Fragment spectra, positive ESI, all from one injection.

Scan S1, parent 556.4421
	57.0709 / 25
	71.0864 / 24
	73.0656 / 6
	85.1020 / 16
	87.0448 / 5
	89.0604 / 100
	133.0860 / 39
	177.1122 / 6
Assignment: Peaks explained: 133.0860 C6H13O3+, 89.0604 C4H9O2+, 85.1020 C6H13+, 73.0656 C4H9O+, 71.0864 C5H11+, 57.0709 C4H9+. [M+NH4]+ of C28H58O9; probably Octaethylene glycol monododecyl ether, CCCCCCCCCCCCOCCOCCOCCOCCOCCOCCOCCOCCO or a near isomer. Class: Organooxygen compounds. Confidence 0.74. Retention time: 633 s.
Candidates for C28H58O9 [M+NH4]+, with the chance of each: Octaethylene glycol monododecyl ether, CCCCCCCCCCCCOCCOCCOCCOCCOCCOCCOCCOCCO: 0.74; not listed: 0.26

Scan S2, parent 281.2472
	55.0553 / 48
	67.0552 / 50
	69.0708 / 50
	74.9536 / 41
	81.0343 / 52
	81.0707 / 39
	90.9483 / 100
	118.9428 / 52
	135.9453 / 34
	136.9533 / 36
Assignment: Fragment formulas: 81.0343 C5H5O+, 67.0552 C5H7+. Best ion formula, uncertain: C18H33O2+. Confidence 0.59. Retention time: 646 s.

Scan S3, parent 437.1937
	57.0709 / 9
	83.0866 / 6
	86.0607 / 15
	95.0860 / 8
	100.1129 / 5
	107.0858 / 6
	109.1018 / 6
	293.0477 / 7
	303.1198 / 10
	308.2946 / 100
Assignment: Best ion formula, uncertain: C24H30NaO6+. The call may need more than this one scan. Much of the strong signal is not assigned to this ion. Retention time: 554 s.

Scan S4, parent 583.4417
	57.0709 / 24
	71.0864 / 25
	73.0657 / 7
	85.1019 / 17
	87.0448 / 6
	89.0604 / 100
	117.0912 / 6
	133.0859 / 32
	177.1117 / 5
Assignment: Fragments: 133.0859 C6H13O3+, 89.0604 C4H9O2+. [M+H]+ of C30H62O10; probably Polidocanol, CCCCCCCCCCCCOCCOCCOCCOCCOCCOCCOCCOCCOCCO or a near isomer. Class: Organooxygen compounds. Confidence 0.87. Retention time: 617 s.
Candidates for C30H62O10 [M+H]+, with the chance of each: Polidocanol, CCCCCCCCCCCCOCCOCCOCCOCCOCCOCCOCCOCCOCCO: 0.87; not listed: 0.13

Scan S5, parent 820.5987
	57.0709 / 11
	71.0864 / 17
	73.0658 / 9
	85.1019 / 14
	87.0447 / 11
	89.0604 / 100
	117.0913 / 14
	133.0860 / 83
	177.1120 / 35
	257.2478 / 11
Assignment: Main product ions: 133.0860 C6H13O3+, 117.0913 C6H13O2+, 89.0604 C4H9O2+, 85.1019 C6H13+, 71.0864 C5H11+, 57.0709 C4H9+. Likely formula C40H82O15 ([M+NH4]+, ion C40H86NO15+). Confidence 0.87. Retention time: 601 s.
Candidates for C40H82O15 [M+NH4]+, with the chance of each: CCCCCCCCCCCCOCCOCCOCCOCCOCCOCCOCCOCCOCCOCCOCCOCCOCCOCCO: 0.30; not listed: 0.70

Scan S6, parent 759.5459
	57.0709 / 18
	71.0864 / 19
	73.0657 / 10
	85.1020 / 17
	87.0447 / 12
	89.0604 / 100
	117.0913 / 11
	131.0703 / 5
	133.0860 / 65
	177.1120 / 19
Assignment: Fragment formulas: 133.0860 C6H13O3+, 89.0604 C4H9O2+, 71.0864 C5H11+. Best ion formula, uncertain: C38H79O14+. Class: Organooxygen compounds. Confidence 0.81. Retention time: 613 s.

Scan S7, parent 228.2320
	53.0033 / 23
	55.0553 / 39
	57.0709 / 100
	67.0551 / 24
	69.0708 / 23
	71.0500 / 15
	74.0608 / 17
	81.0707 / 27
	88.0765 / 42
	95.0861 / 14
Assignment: Tentatively Tetradecanamide, CCCCCCCCCCCCCC(N)=O or a related isomer (C14H29NO, [M+H]+). Confidence 0.51. Retention time: 647 s.
Candidates for C14H29NO [M+H]+, with the chance of each: Tetradecanamide, CCCCCCCCCCCCCC(N)=O: 0.23; not listed: 0.77

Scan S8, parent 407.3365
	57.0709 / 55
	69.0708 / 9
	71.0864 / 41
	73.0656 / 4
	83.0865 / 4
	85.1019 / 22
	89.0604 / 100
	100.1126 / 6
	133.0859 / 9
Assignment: Fragment formulas: 71.0864 C5H11+, 57.0709 C4H9+. [M+H]+ of C22H46O6; probably Laureth-5, CCCCCCCCCCCCOCCOCCOCCOCCOCCO or a near isomer. Class: Organooxygen compounds. Confidence 0.79. Retention time: 639 s.
Candidates for C22H46O6 [M+H]+, with the chance of each: Laureth-5, CCCCCCCCCCCCOCCOCCOCCOCCOCCO: 0.79; not listed: 0.21

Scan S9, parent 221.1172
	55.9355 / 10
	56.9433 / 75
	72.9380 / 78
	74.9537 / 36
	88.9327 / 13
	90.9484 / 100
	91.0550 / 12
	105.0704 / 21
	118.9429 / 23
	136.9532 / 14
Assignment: Assigned ions: 105.0704 C8H9+, 91.0550 C7H7+. Best ion formula, uncertain: C13H17O3+. Much of the strong signal is not assigned to this ion. Retention time: 547 s.

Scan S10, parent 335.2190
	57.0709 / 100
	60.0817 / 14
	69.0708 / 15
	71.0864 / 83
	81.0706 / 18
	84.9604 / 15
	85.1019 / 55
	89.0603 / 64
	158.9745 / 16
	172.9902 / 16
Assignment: Low-mass fragments fit 89.0603 C4H9O2+, 85.1019 C6H13+, 81.0706 C6H9+, 71.0864 C5H11+, 69.0708 C5H9+, 60.0817 C3H10N+. Retention time: 566 s.

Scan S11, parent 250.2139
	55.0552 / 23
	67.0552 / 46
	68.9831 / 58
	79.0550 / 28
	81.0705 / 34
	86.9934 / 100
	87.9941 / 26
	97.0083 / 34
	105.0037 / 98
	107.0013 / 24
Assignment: Ion formula C14H29NNaO+; adduct and structure open. Another ion of the same compound would help confirm this. Much of the strong signal is not assigned to this ion. Retention time: 652 s.

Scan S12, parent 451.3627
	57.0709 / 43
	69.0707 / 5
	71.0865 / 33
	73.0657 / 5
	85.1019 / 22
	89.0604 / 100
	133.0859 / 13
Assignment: Tentatively Hexaethylene glycol monododecyl ether, CCCCCCCCCCCCOCCOCCOCCOCCOCCOCCO or a related isomer (C24H50O7, [M+H]+). Class: Organooxygen compounds. Confidence 0.55. Retention time: 634 s.
Candidates for C24H50O7 [M+H]+, with the chance of each: Hexaethylene glycol monododecyl ether, CCCCCCCCCCCCOCCOCCOCCOCCOCCOCCO: 0.55; not listed: 0.45

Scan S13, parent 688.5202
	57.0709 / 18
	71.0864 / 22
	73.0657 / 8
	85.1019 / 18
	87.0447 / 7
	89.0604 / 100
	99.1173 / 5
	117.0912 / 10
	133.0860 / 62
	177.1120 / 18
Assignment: Assigned ions: 133.0860 C6H13O3+, 117.0912 C6H13O2+, 89.0604 C4H9O2+, 85.1019 C6H13+, 71.0864 C5H11+, 57.0709 C4H9+. Tentatively CCCCCCCCCCCCOCCOCCOCCOCCOCCOCCOCCOCCOCCOCCOCCO or a related isomer (C34H70O12, [M+NH4]+). Class: Organooxygen compounds. Confidence 0.57. Retention time: 610 s.
Candidates for C34H70O12 [M+NH4]+, with the chance of each: CCCCCCCCCCCCOCCOCCOCCOCCOCCOCCOCCOCCOCCOCCOCCO: 0.57; not listed: 0.43

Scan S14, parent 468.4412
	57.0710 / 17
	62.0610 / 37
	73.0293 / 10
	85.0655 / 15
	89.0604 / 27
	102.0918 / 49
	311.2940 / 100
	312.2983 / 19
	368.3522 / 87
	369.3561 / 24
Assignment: Peaks explained: 102.0918 C5H12NO+, 62.0610 C2H8NO+. Likely formula C29H57NO3 ([M+H]+, ion C29H58NO3+). Retention time: 608 s.

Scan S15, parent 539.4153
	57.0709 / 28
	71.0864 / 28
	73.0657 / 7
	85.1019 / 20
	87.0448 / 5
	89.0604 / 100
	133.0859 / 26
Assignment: [M+H]+ of C28H58O9; probably Octaethylene glycol monododecyl ether, CCCCCCCCCCCCOCCOCCOCCOCCOCCOCCOCCOCCO or a near isomer. Class: Organooxygen compounds. Confidence 0.72. Retention time: 623 s.
Candidates for C28H58O9 [M+H]+, with the chance of each: Octaethylene glycol monododecyl ether, CCCCCCCCCCCCOCCOCCOCCOCCOCCOCCOCCOCCO: 0.72; not listed: 0.28

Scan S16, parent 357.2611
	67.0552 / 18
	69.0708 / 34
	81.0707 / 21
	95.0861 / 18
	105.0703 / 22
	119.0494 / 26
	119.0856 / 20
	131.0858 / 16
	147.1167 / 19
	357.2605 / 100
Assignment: Low-mass fragments fit 131.0858 C10H11+, 119.0856 C9H11+, 105.0703 C8H9+, 95.0861 C7H11+, 81.0707 C6H9+, 69.0708 C5H9+, 67.0552 C5H7+. Retention time: 563 s.

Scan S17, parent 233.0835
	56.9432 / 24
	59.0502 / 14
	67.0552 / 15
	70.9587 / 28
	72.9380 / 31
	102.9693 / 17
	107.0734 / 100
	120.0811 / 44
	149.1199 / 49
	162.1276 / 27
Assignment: Low-mass fragments fit 120.0811 C8H10N+, 67.0552 C5H7+. Retention time: 539 s.

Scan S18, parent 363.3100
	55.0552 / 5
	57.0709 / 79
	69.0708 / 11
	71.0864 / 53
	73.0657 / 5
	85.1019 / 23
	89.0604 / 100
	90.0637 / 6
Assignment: Peaks explained: 85.1019 C6H13+, 71.0864 C5H11+, 69.0708 C5H9+, 57.0709 C4H9+. [M+H]+ of C20H42O5; probably 3,6,9,12-Tetraoxatetracosan-1-ol, CCCCCCCCCCCCOCCOCCOCCOCCO or a near isomer. Class: Organooxygen compounds. Confidence 0.86. Retention time: 647 s.
Candidates for C20H42O5 [M+H]+, with the chance of each: 3,6,9,12-Tetraoxatetracosan-1-ol, CCCCCCCCCCCCOCCOCCOCCOCCO: 0.86; not listed: 0.14

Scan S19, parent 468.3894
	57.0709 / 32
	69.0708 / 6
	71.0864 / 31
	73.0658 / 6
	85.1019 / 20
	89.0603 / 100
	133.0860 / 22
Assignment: Assigned ions: 85.1019 C6H13+, 71.0864 C5H11+, 69.0708 C5H9+, 57.0709 C4H9+. Tentatively Hexaethylene glycol monododecyl ether, CCCCCCCCCCCCOCCOCCOCCOCCOCCOCCO or a related isomer (C24H50O7, [M+NH4]+). Class: Organooxygen compounds. Confidence 0.57. Retention time: 645 s.
Candidates for C24H50O7 [M+NH4]+, with the chance of each: Hexaethylene glycol monododecyl ether, CCCCCCCCCCCCOCCOCCOCCOCCOCCOCCO: 0.57; not listed: 0.43

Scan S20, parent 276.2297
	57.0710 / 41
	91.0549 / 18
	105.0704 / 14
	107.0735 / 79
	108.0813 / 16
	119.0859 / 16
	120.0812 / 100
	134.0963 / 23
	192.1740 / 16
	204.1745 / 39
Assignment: Ion formula C16H31NNaO+; adduct and structure open. Another ion of the same compound would help confirm this. Retention time: 667 s.

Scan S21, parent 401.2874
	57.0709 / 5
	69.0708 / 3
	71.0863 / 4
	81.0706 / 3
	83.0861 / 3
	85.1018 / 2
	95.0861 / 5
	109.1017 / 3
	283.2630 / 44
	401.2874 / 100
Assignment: Low-mass fragments fit 109.1017 C8H13+, 95.0861 C7H11+, 85.1018 C6H13+, 83.0861 C6H11+, 81.0706 C6H9+, 71.0863 C5H11+, 69.0708 C5H9+. Retention time: 558 s.

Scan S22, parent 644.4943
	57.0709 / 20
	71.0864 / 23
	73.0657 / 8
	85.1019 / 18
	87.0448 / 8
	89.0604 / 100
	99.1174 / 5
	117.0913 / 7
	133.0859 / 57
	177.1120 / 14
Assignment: Peaks explained: 133.0859 C6H13O3+, 89.0604 C4H9O2+, 71.0864 C5H11+. Tentatively CCCCCCCCCCCCOCCOCCOCCOCCOCCOCCOCCOCCOCCOCCO or a related isomer (C32H66O11, [M+NH4]+). Class: Organooxygen compounds. Confidence 0.54. Retention time: 614 s.
Candidates for C32H66O11 [M+NH4]+, with the chance of each: CCCCCCCCCCCCOCCOCCOCCOCCOCCOCCOCCOCCOCCOCCO: 0.54; not listed: 0.46

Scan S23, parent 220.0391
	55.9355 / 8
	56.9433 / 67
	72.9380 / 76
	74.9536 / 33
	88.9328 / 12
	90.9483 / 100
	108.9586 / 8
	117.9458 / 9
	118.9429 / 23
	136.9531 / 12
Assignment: Reads as inorganic or metal-containing ion. Confidence 0.80. Retention time: 567 s.

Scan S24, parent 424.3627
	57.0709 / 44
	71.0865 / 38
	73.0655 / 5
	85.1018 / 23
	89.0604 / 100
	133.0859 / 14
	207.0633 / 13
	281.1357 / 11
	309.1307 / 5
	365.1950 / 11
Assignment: Fragment formulas: 85.1018 C6H13+, 73.0655 C4H9O+, 71.0865 C5H11+, 57.0709 C4H9+. Tentatively Laureth-5, CCCCCCCCCCCCOCCOCCOCCOCCOCCO or a related isomer (C22H46O6, [M+NH4]+). Class: Organooxygen compounds. Confidence 0.65. Retention time: 642 s.
Candidates for C22H46O6 [M+NH4]+, with the chance of each: Laureth-5, CCCCCCCCCCCCOCCOCCOCCOCCOCCO: 0.65; CCCCCC(C)CCCCCOCCOCCOCCOCCOCCO: 0.07; CCCCCCCCC(C)CCOCCOCCOCCOCCOCCO: 0.06; CCCCCCC(C)CCCCOCCOCCOCCOCCOCCO: 0.03; not listed: 0.19

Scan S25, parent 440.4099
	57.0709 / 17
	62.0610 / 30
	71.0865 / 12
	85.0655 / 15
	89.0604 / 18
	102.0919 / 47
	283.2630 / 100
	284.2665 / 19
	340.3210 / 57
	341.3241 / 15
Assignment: Main product ions: 102.0919 C5H12NO+, 62.0610 C2H8NO+, 57.0709 C4H9+. Likely formula C27H53NO3 ([M+H]+, ion C27H54NO3+). Retention time: 557 s.

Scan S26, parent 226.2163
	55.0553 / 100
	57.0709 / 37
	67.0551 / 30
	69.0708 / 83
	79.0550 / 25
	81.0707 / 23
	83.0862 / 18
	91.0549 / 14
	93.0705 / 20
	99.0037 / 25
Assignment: Best ion formula, uncertain: C14H28NO+. The call may need more than this one scan. Confidence 0.83. Retention time: 610 s.

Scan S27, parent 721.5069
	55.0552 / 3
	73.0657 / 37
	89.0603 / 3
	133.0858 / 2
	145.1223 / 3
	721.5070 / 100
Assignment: Low-mass fragments fit 89.0603 C4H9O2+, 73.0657 C4H9O+. Retention time: 671 s.

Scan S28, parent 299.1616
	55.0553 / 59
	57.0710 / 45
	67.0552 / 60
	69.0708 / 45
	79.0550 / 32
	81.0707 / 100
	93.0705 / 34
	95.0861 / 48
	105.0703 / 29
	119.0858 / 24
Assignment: Best ion formula, uncertain: C17H24NaO3+. Another ion of the same compound would help confirm this. Confidence 0.79. Retention time: 563 s.

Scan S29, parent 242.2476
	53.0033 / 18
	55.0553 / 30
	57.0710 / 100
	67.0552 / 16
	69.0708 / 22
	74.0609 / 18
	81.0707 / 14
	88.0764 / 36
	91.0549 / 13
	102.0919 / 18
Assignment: Peaks explained: 88.0764 C4H10NO+, 57.0710 C4H9+. Tentatively Pentadecanamide, CCCCCCCCCCCCCCC(N)=O or a related isomer (C15H31NO, [M+H]+). Class: Fatty Acyls. Confidence 0.52. Retention time: 667 s.
Candidates for C15H31NO [M+H]+, with the chance of each: Pentadecanamide, CCCCCCCCCCCCCCC(N)=O: 0.27; not listed: 0.73

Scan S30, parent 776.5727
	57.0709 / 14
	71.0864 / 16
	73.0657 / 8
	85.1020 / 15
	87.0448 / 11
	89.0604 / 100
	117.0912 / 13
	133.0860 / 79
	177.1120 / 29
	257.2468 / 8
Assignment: Fragments: 133.0860 C6H13O3+, 89.0604 C4H9O2+, 71.0864 C5H11+. Best ion formula, uncertain: C38H82NO14+. Class: Organooxygen compounds. Confidence 0.50. Retention time: 604 s.
Candidates for C38H78O14 [M+NH4]+, with the chance of each: CCCCCCCCCCCCOCCOCCOCCOCCOCCOCCOCCOCCOCCOCCOCCOCCOCCO: 0.42; not listed: 0.58

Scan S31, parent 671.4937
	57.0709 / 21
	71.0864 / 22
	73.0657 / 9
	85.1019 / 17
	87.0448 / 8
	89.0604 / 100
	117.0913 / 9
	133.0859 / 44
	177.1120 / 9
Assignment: Fragments: 133.0859 C6H13O3+, 89.0604 C4H9O2+, 85.1019 C6H13+, 73.0657 C4H9O+, 71.0864 C5H11+, 57.0709 C4H9+. Tentatively CCCCCCCCCCCCOCCOCCOCCOCCOCCOCCOCCOCCOCCOCCOCCO or a related isomer (C34H70O12, [M+H]+). Class: Organooxygen compounds. Confidence 0.52. Retention time: 609 s.
Candidates for C34H70O12 [M+H]+, with the chance of each: CCCCCCCCCCCCOCCOCCOCCOCCOCCOCCOCCOCCOCCOCCOCCO: 0.52; not listed: 0.48

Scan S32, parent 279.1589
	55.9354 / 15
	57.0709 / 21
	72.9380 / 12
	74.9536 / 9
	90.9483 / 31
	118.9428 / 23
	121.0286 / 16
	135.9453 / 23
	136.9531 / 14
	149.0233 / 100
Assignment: Fragment formulas: 149.0233 C8H5O3+, 121.0286 C7H5O2+, 57.0709 C4H9+. Tentatively Dibutyl phthalate, CCCCOC(=O)c1ccccc1C(=O)OCCCC or a related isomer (C16H22O4, [M+H]+). Class: Benzene and substituted derivatives. Confidence 0.68. Retention time: 597 s.
Candidates for C16H22O4 [M+H]+, with the chance of each: Octyl hydrogen phthalate, CCCCCCCCOC(=O)c1ccccc1C(=O)O: 0.25; Butyl isobutyl phthalate, CCCCOC(=O)c1ccccc1C(=O)OCC(C)C: 0.12; Dibutyl phthalate, CCCCOC(=O)c1ccccc1C(=O)OCCCC: 0.11; Diisobutyl phthalate, CC(C)COC(=O)c1ccccc1C(=O)OCC(C)C: 0.11; 2-(5-methylheptoxycarbonyl)benzoic acid, CCC(C)CCCCOC(=O)c1ccccc1C(=O)O: 0.03; not listed: 0.38

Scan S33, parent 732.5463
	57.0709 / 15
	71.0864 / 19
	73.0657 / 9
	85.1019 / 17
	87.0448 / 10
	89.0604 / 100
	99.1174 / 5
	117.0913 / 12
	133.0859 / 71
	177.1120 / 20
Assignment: Fragments: 133.0859 C6H13O3+, 89.0604 C4H9O2+, 71.0864 C5H11+. Tentatively CCCCCCCCCCCCOCCOCCOCCOCCOCCOCCOCCOCCOCCOCCOCCOCCO or a related isomer (C36H74O13, [M+NH4]+). Class: Organooxygen compounds. Confidence 0.53. Retention time: 607 s.
Candidates for C36H74O13 [M+NH4]+, with the chance of each: CCCCCCCCCCCCOCCOCCOCCOCCOCCOCCOCCOCCOCCOCCOCCOCCO: 0.53; not listed: 0.47

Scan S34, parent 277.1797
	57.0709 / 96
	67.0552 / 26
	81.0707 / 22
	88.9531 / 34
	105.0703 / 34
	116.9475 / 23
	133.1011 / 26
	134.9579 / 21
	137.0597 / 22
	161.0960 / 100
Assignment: Fragments: 161.0960 C11H13O+, 133.1011 C10H13+, 105.0703 C8H9+, 57.0709 C4H9+. Likely formula C17H24O3 ([M+H]+, ion C17H25O3+). Confidence 0.74. Retention time: 548 s.

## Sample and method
Organism: Desmonostoc muscorum
MS platform: Q Exactive Focus
Preparation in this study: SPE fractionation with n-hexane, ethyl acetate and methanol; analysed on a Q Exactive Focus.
Strain: LEGE 12446
Material: cyanobacterial biomass extract
Method: Q Exactive Focus
Study: Desmonostoc muscorum LEGE 12446
